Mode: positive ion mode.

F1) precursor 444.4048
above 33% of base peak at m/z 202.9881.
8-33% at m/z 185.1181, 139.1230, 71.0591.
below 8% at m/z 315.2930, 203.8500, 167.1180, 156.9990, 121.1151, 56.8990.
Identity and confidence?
Best ion formula, uncertain: C26H54NO4+. Some main peaks are unassigned, so the spectrum may be mixed. RT 58.9 min.

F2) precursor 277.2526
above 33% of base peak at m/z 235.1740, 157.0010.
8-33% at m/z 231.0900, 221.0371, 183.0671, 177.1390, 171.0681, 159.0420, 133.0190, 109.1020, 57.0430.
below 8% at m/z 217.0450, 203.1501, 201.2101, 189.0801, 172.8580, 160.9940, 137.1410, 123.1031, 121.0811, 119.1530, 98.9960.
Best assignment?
Best ion formula, uncertain: C19H33O+. Some main peaks are unassigned, so the spectrum may be mixed. RT 58.8 min.

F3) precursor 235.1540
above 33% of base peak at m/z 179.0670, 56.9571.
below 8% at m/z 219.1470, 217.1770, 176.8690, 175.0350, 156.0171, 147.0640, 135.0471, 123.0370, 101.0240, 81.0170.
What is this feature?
The ion is C11H23O5+. This scan alone may not settle the call. RT 58.9 min.

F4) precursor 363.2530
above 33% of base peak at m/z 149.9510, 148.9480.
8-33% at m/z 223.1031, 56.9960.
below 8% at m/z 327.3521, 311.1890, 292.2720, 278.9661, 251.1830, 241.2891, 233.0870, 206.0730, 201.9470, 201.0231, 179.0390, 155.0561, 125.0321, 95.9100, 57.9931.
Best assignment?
Best ion formula, uncertain: C22H35O4+. Some main peaks are unassigned, so the spectrum may be mixed. RT 58.9 min.

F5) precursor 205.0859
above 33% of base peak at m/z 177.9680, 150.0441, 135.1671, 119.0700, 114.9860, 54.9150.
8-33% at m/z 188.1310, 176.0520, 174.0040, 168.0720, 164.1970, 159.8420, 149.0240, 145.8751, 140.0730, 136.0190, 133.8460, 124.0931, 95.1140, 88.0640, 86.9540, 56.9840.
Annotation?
Losses from the precursor: C4H8 to 149.0240. No confident formula. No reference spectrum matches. RT 58.9 min.

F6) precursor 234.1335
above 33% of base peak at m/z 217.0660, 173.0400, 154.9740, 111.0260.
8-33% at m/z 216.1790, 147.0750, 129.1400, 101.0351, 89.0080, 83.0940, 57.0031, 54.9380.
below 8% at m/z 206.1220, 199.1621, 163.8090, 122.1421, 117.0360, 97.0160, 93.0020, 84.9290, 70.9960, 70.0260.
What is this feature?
Best ion formula, uncertain: C10H20NO5+. Another ion of the same compound would help confirm this. Some main peaks are unassigned, so the spectrum may be mixed. RT 58.9 min.

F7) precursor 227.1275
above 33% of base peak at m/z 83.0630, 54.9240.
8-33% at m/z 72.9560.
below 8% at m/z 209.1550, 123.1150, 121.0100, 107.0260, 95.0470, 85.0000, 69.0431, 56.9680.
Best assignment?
The ion is C12H19O4+. This scan alone may not settle the call. Some main peaks are unassigned, so the spectrum may be mixed. RT 58.8 min.

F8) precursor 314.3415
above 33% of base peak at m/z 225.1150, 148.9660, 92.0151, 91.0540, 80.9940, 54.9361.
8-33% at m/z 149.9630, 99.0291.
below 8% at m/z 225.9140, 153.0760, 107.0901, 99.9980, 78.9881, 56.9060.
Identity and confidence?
Best ion formula, uncertain: C20H44NO+. Some main peaks are unassigned, so the spectrum may be mixed. RT 58.9 min.

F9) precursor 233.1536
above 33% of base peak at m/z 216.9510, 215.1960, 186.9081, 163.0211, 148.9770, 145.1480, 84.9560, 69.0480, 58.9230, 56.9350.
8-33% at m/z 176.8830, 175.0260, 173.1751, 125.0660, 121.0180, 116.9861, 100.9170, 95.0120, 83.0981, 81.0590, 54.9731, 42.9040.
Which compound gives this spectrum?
No confident formula. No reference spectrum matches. RT 58.9 min.

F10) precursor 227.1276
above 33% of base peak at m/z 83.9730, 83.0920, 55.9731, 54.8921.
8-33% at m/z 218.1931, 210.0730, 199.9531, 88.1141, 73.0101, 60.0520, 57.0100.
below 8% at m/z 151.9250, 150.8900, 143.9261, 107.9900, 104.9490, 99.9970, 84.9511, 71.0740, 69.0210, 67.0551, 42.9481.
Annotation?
The ion is C12H19O4+. This scan alone may not settle the call. Some main peaks are unassigned, so the spectrum may be mixed. RT 58.9 min.

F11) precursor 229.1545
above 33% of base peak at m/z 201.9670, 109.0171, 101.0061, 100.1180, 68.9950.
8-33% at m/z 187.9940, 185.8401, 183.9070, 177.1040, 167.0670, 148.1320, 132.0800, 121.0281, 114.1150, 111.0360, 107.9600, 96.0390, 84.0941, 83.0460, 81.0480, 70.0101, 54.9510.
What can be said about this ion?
Best ion formula, uncertain: C11H21N2O3+. This scan alone may not settle the call. Some main peaks are unassigned, so the spectrum may be mixed. RT 58.9 min.

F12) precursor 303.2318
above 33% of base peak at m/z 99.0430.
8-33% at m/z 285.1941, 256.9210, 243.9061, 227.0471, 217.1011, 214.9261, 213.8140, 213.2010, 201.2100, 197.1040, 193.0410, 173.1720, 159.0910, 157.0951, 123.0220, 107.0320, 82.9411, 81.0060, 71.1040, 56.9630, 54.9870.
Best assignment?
Best ion formula, uncertain: C20H31O2+. Some main peaks are unassigned, so the spectrum may be mixed. RT 58.8 min.

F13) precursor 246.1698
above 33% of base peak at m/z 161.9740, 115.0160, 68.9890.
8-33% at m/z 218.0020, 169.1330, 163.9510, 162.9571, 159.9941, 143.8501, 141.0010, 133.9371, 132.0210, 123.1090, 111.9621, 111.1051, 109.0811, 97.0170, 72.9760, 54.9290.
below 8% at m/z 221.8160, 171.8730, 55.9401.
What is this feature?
Best ion formula, uncertain: C12H24NO4+. Some main peaks are unassigned, so the spectrum may be mixed. RT 58.9 min.

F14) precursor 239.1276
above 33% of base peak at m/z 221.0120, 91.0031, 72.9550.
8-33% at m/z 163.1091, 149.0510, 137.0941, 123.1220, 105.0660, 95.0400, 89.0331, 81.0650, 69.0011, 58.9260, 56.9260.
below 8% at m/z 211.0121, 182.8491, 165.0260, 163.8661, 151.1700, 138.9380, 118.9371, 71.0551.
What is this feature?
Best ion formula, uncertain: C13H19O4+. This scan alone may not settle the call. RT 58.9 min.

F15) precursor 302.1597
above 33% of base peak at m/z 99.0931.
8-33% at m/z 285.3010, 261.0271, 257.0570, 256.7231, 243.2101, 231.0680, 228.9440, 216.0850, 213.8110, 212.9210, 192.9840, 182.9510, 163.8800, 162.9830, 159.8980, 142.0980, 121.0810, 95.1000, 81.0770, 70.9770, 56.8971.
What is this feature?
The ion is C14H24NO6+. This scan alone may not settle the call. Some main peaks are unassigned, so the spectrum may be mixed. RT 58.9 min.

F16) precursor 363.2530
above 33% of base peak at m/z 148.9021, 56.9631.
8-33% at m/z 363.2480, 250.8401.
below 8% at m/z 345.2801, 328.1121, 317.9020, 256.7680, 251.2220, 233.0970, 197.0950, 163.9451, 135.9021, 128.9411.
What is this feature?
Best ion formula, uncertain: C22H35O4+. Some main peaks are unassigned, so the spectrum may be mixed. RT 58.9 min.

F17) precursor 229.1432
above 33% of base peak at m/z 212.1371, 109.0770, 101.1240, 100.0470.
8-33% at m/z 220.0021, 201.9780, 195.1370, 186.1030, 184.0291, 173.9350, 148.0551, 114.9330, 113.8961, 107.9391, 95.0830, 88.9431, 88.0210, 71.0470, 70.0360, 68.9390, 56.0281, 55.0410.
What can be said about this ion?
Best ion formula, uncertain: C12H21O4+. This scan alone may not settle the call. Some main peaks are unassigned, so the spectrum may be mixed. RT 58.8 min.

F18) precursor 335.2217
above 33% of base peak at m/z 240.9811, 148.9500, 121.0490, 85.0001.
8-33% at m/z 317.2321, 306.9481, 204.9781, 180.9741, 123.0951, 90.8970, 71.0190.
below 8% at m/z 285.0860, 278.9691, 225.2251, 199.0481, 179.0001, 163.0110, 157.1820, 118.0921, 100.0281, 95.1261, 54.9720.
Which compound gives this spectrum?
Best ion formula, uncertain: C20H31O4+. RT 58.9 min.

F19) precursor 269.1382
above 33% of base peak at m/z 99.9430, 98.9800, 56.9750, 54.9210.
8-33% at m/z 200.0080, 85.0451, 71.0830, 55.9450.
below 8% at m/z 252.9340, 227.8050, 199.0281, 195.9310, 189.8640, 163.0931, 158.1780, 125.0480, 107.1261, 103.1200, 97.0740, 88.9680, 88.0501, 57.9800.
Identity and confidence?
Best ion formula, uncertain: C14H21O5+. Another ion of the same compound would help confirm this. Some main peaks are unassigned, so the spectrum may be mixed. RT 58.9 min.

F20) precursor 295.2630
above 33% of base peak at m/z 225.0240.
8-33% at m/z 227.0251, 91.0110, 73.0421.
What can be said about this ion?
Likely siloxane background ion. This scan alone may not settle the call. (p = 0.93). RT 58.9 min.

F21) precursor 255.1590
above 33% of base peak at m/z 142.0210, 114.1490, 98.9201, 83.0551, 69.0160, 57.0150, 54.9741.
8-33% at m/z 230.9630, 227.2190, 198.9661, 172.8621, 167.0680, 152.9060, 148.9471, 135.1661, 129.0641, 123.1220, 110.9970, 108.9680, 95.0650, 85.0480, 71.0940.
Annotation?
No confident formula. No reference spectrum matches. RT 58.9 min.

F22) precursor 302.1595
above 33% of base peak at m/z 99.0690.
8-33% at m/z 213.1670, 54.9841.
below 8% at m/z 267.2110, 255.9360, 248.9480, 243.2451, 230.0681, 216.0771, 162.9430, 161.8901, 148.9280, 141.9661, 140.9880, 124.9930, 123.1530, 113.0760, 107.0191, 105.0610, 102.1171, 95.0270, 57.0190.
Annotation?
The ion is C14H24NO6+. This scan alone may not settle the call. RT 58.8 min.

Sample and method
Organism or sample type: Homo sapiens
Acquired on: Orbitrap Eclipse
Method: MS/MS in quadrupole linear ion trap
Material: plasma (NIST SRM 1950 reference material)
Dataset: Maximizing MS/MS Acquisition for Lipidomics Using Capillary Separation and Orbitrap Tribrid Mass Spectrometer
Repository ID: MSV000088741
